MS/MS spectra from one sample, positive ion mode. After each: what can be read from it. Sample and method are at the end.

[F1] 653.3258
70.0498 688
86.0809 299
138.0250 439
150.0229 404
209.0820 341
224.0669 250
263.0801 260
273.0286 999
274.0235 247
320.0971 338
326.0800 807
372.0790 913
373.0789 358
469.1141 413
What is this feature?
[M+Na]+ of C31H46N6O8; a weak lead is Cc1ccc(C(=O)NC2C(=O)NC(C(C)C)C(=O)N3CCCC3C(=O)N(C)CC(=O)N(C)C(C(C)C)C(=O)OC2C)c(N)c1O or something close to it. A better scan would help confirm this. Retention 1.6 min.
Fragment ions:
  373.0789 C16H13N4O7+
Candidates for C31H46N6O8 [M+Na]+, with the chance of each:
  0.65 Cc1ccc(C(=O)NC2C(=O)NC(C(C)C)C(=O)N3CCCC3C(=O)N(C)CC(=O)N(C)C(C(C)C)C(=O)OC2C)c(N)c1O
  0.35 not listed

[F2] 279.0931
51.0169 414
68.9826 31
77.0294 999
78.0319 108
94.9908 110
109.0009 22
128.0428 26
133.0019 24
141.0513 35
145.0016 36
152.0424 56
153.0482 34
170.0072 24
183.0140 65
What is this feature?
Best ion formula, uncertain: C18H16OP+. A better scan would help confirm this. Much of the strong signal is not assigned to this ion. Retention 1.9 min.

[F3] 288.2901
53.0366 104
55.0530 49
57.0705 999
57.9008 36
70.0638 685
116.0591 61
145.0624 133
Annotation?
Best ion formula, uncertain: C17H38NO2+. Retention 2.0 min.
Fragment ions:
  55.0530 C4H7+
  57.0705 C4H9+
  70.0638 C4H8N+
Candidates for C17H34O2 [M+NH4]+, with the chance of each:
  0.14 Isopropyl myristate, CCCCCCCCCCCCCC(=O)OC(C)C
  0.06 7-Methyloctyl octanoate, CCCCCCCC(=O)OCCCCCCC(C)C
  0.05 Nonyl octanoate, CCCCCCCCCOC(=O)CCCCCCC
  0.05 octyl 7-methyloctanoate, CCCCCCCCOC(=O)CCCCCC(C)C
  0.70 not listed

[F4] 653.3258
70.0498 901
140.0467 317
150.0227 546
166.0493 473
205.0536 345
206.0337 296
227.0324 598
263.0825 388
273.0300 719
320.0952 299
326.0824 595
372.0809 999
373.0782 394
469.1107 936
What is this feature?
[M+Na]+ of C31H46N6O8; a weak lead is Cc1ccc(C(=O)NC2C(=O)NC(C(C)C)C(=O)N3CCCC3C(=O)N(C)CC(=O)N(C)C(C(C)C)C(=O)OC2C)c(N)c1O or something close to it. A better scan would help confirm this. Retention 1.7 min.
Fragment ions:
  140.0467 C8H7NNa+
  166.0493 C8H8NO3+
  373.0782 C16H13N4O7+
  469.1107 C18H18N6NaO8+ (C13H28 lost)
Candidates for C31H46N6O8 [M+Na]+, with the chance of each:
  0.65 Cc1ccc(C(=O)NC2C(=O)NC(C(C)C)C(=O)N3CCCC3C(=O)N(C)CC(=O)N(C)C(C(C)C)C(=O)OC2C)c(N)c1O
  0.35 not listed

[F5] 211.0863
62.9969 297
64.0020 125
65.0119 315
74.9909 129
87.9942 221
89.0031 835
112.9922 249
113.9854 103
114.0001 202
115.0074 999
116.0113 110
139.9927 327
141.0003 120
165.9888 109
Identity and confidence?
Best ion formula, uncertain: C13H11N2O+. A better scan would help confirm this. Much of the strong signal is not assigned to this ion. Retention 1.9 min.

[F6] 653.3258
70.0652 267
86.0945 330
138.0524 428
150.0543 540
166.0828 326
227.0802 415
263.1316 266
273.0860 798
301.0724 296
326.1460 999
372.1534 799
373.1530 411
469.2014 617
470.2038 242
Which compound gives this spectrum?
[M+Na]+ of C31H46N6O8; a weak lead is Cc1ccc(C(=O)NC2C(=O)NC(C(C)C)C(=O)N3CCCC3C(=O)N(C)CC(=O)N(C)C(C(C)C)C(=O)OC2C)c(N)c1O or something close to it. A better scan would help confirm this. Retention 1.7 min.
Fragment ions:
  70.0652 C4H8N+
  86.0945 C5H12N+
  138.0524 C5H9NNaO2+
  150.0543 C8H8NO2+
Candidates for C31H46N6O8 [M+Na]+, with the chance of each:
  0.65 Cc1ccc(C(=O)NC2C(=O)NC(C(C)C)C(=O)N3CCCC3C(=O)N(C)CC(=O)N(C)C(C(C)C)C(=O)OC2C)c(N)c1O
  0.35 not listed

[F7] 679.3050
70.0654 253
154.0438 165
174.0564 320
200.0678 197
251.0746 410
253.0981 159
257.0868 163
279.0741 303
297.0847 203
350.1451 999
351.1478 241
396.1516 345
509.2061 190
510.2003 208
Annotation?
Small ions: 70.0654 C4H8N+. Retention 1.9 min.

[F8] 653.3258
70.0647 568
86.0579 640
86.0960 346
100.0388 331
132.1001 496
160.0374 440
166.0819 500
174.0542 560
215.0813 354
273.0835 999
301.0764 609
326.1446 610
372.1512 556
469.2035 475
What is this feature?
[M+Na]+ of C31H46N6O8; a weak lead is Cc1ccc(C(=O)NC2C(=O)NC(C(C)C)C(=O)N3CCCC3C(=O)N(C)CC(=O)N(C)C(C(C)C)C(=O)OC2C)c(N)c1O or something close to it. A better scan would help confirm this. Retention 1.7 min.
Fragment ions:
  70.0647 C4H8N+
  86.0960 C5H12N+
  100.0388 C4H6NO2+
  174.0542 C10H8NO2+
Candidates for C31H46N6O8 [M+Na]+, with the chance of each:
  0.65 Cc1ccc(C(=O)NC2C(=O)NC(C(C)C)C(=O)N3CCCC3C(=O)N(C)CC(=O)N(C)C(C(C)C)C(=O)OC2C)c(N)c1O
  0.35 not listed

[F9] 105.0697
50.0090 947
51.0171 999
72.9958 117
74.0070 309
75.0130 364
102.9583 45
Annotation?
The ion is C8H9+. Much of the strong signal is not assigned to this ion. Retention 2.0 min.

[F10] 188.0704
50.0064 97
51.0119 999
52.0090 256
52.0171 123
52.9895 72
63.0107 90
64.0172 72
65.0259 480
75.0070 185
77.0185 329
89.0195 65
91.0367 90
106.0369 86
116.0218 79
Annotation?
The ion is C11H10NO2+. A better scan would help confirm this. Much of the strong signal is not assigned to this ion. Retention 1.6 min.

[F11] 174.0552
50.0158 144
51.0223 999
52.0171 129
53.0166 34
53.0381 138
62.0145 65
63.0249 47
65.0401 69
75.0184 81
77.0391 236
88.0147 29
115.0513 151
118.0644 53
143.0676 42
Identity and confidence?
Ranked ion formulas (unconfirmed): C10H8NO2+ (score 0.88, explains 65%). Assuming C10H8NO2+: fragment formulas: 118.0644 C8H8N+, 77.0391 C6H5+, 53.0381 C4H5+, 52.0171 C3H2N+, 51.0223 C4H3+. Retention 1.7 min.

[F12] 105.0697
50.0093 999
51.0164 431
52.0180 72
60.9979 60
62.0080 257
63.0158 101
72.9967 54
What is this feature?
The ion is C8H9+. Much of the strong signal is not assigned to this ion. Retention 1.9 min.

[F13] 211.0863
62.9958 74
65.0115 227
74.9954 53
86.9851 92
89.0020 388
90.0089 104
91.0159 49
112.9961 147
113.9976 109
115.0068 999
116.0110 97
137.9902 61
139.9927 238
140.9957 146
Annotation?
Best ion formula, uncertain: C13H11N2O+. A better scan would help confirm this. Much of the strong signal is not assigned to this ion. Retention 1.9 min.

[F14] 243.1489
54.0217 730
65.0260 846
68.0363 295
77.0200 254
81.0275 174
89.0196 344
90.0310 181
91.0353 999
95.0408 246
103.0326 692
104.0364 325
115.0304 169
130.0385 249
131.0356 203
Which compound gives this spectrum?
Best ion formula, uncertain: C15H19N2O+. A better scan would help confirm this. Much of the strong signal is not assigned to this ion. Retention 1.8 min.

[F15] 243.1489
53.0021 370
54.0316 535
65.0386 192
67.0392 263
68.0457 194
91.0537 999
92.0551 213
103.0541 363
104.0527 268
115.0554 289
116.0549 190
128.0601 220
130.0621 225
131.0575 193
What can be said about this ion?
Best ion formula, uncertain: C15H19N2O+. Retention 1.8 min.
Fragment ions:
  53.0021 C3HO+ (C12H18N2 lost)
  65.0386 C5H5+ (C10H14N2O lost)
  91.0537 C7H7+ (C8H12N2O lost)
  103.0541 C8H7+ (C7H12N2O lost)
  115.0554 C9H7+ (C6H12N2O lost)

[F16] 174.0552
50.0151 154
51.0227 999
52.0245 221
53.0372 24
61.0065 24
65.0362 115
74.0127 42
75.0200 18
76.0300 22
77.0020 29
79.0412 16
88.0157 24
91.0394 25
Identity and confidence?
Ranked ion formulas (unconfirmed): C10H8NO2+ (score 0.63, explains 60%). Retention 1.7 min.

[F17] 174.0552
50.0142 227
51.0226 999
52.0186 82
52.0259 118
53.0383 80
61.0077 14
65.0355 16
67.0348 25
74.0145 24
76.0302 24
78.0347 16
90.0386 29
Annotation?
Ranked ion formulas (unconfirmed): C10H8NO2+ (score 0.88, explains 77%). Assuming C10H8NO2+: peaks explained: 53.0383 C4H5+, 52.0186 C3H2N+, 51.0226 C4H3+. Retention 1.7 min.

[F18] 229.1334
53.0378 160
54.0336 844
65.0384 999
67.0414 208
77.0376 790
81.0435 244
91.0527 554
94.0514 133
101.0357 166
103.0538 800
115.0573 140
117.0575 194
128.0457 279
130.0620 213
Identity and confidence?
Likely formula C14H16N2O ([M+H]+, ion C14H17N2O+). Retention 1.8 min.
Fragment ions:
  53.0378 C4H5+ (C10H12N2O lost)
  54.0336 C3H4N+ (C11H13NO lost)
  65.0384 C5H5+ (C9H12N2O lost)
  77.0376 C6H5+ (C8H12N2O lost)
  81.0435 C4H5N2+ (C10H12O lost)
  91.0527 C7H7+ (C7H10N2O lost)
  103.0538 C8H7+ (C6H10N2O lost)
Candidates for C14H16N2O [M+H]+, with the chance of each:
  0.13 1-(3-cyclopropylimidazol-4-yl)-2-phenylethanol, OC(Cc1ccccc1)c1cncn1C1CC1
  0.87 not listed

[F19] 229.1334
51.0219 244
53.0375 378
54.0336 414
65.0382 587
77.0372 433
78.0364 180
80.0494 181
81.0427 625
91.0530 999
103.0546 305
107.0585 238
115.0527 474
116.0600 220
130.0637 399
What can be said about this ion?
Likely formula C14H16N2O ([M+H]+, ion C14H17N2O+). Retention 1.7 min.
Fragment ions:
  51.0219 C4H3+ (C10H14N2O lost)
  53.0375 C4H5+ (C10H12N2O lost)
  54.0336 C3H4N+ (C11H13NO lost)
  65.0382 C5H5+ (C9H12N2O lost)
  77.0372 C6H5+ (C8H12N2O lost)
  80.0494 C5H6N+ (C9H11NO lost)
  91.0530 C7H7+ (C7H10N2O lost)
  103.0546 C8H7+ (C6H10N2O lost)
  107.0585 C6H7N2+ (C8H10O lost)
  115.0527 C9H7+ (C5H10N2O lost)
  130.0637 C9H8N+ (C5H9NO lost)
Candidates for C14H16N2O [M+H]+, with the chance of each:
  0.13 1-(3-cyclopropylimidazol-4-yl)-2-phenylethanol, OC(Cc1ccccc1)c1cncn1C1CC1
  0.87 not listed

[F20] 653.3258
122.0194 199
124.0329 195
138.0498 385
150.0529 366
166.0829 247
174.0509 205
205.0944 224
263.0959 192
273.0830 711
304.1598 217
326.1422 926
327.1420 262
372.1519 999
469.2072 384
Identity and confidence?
[M+Na]+ of C31H46N6O8; a weak lead is Cc1ccc(C(=O)NC2C(=O)NC(C(C)C)C(=O)N3CCCC3C(=O)N(C)CC(=O)N(C)C(C(C)C)C(=O)OC2C)c(N)c1O or something close to it. A better scan would help confirm this. Retention 1.7 min.
Candidates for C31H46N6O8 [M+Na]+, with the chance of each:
  0.64 Cc1ccc(C(=O)NC2C(=O)NC(C(C)C)C(=O)N3CCCC3C(=O)N(C)CC(=O)N(C)C(C(C)C)C(=O)OC2C)c(N)c1O
  0.36 not listed

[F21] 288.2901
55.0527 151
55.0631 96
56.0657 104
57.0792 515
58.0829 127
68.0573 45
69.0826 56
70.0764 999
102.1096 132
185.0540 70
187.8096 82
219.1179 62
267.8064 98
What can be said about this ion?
The ion is C17H38NO2+. Likely class: Fatty Acyls. A better scan would help confirm this. Retention 2.0 min.
Fragment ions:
  55.0527 C4H7+
Candidates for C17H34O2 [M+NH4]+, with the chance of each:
  0.21 Isopropyl myristate, CCCCCCCCCCCCCC(=O)OC(C)C
  0.07 hexyl undecanoate, CCCCCCCCCCC(=O)OCCCCCC
  0.04 Ethyl pentadecanoate, CCCCCCCCCCCCCCC(=O)OCC
  0.03 6-methylheptyl nonanoate, CCCCCCCCC(=O)OCCCCCC(C)C
  0.03 Nonyl octanoate, CCCCCCCCCOC(=O)CCCCCCC
  0.62 not listed

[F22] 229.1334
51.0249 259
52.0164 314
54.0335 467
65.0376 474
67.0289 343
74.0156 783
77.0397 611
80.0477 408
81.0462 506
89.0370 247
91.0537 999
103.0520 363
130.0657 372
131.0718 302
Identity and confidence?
Best ion formula, uncertain: C14H17N2O+. Retention 1.8 min.
Fragment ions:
  52.0164 C3H2N+ (C11H15NO lost)
  54.0335 C3H4N+ (C11H13NO lost)
  65.0376 C5H5+ (C9H12N2O lost)
  67.0289 C3H3N2+ (C11H14O lost)
  77.0397 C6H5+ (C8H12N2O lost)
  80.0477 C5H6N+ (C9H11NO lost)
  89.0370 C7H5+ (C7H12N2O lost)
  91.0537 C7H7+ (C7H10N2O lost)
  130.0657 C9H8N+ (C5H9NO lost)

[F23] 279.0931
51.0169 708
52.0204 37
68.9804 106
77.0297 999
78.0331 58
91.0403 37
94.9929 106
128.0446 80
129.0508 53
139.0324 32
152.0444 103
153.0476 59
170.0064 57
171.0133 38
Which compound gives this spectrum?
Best ion formula, uncertain: C8H15N4O7+. A better scan would help confirm this. Much of the strong signal is not assigned to this ion. Retention 1.9 min.

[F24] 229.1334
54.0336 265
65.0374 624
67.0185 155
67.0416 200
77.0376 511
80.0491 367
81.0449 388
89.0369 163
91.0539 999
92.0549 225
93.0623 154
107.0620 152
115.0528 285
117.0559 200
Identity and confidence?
Likely formula C14H16N2O ([M+H]+, ion C14H17N2O+). Retention 1.7 min.
Fragment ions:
  54.0336 C3H4N+ (C11H13NO lost)
  65.0374 C5H5+ (C9H12N2O lost)
  67.0185 C4H3O+ (C10H14N2 lost)
  77.0376 C6H5+ (C8H12N2O lost)
  80.0491 C5H6N+ (C9H11NO lost)
  81.0449 C4H5N2+ (C10H12O lost)
  89.0369 C7H5+ (C7H12N2O lost)
  91.0539 C7H7+ (C7H10N2O lost)
  115.0528 C9H7+ (C5H10N2O lost)
Candidates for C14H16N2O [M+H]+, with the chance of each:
  0.13 1-(3-cyclopropylimidazol-4-yl)-2-phenylethanol, OC(Cc1ccccc1)c1cncn1C1CC1
  0.87 not listed

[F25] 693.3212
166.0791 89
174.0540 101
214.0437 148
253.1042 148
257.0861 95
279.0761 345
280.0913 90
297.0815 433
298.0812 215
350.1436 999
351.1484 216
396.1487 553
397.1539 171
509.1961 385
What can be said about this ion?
No confident match or formula. Retention 1.8 min.

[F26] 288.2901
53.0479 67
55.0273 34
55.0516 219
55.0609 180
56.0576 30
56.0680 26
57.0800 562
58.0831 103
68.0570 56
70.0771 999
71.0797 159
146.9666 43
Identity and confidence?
The ion is C17H38NO2+. A better scan would help confirm this. Much of the strong signal is not assigned to this ion. Retention 2.0 min.

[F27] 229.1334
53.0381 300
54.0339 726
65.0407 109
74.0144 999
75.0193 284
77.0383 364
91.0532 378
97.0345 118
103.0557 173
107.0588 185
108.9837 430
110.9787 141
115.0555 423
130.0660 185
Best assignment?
Likely formula C14H16N2O ([M+H]+, ion C14H17N2O+). Retention 1.8 min.
Fragment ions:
  53.0381 C4H5+ (C10H12N2O lost)
  54.0339 C3H4N+ (C11H13NO lost)
  77.0383 C6H5+ (C8H12N2O lost)
  91.0532 C7H7+ (C7H10N2O lost)
  107.0588 C6H7N2+ (C8H10O lost)
  115.0555 C9H7+ (C5H10N2O lost)
  130.0660 C9H8N+ (C5H9NO lost)

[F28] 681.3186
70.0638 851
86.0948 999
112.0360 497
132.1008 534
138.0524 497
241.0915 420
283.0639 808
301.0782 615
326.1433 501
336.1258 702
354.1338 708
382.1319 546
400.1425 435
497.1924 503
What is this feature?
Small ions: 86.0948 C5H12N+, 70.0638 C4H8N+. Retention 1.8 min.

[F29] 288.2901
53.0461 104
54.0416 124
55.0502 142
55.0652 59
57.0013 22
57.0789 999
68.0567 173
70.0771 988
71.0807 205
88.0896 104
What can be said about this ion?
The ion is C17H38NO2+. A better scan would help confirm this. Much of the strong signal is not assigned to this ion. Retention 2.0 min.

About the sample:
Organism: Antarctic bacteria
Mass spectrometer: Agilent QTOF
Sample metadata: medium: YES
Title: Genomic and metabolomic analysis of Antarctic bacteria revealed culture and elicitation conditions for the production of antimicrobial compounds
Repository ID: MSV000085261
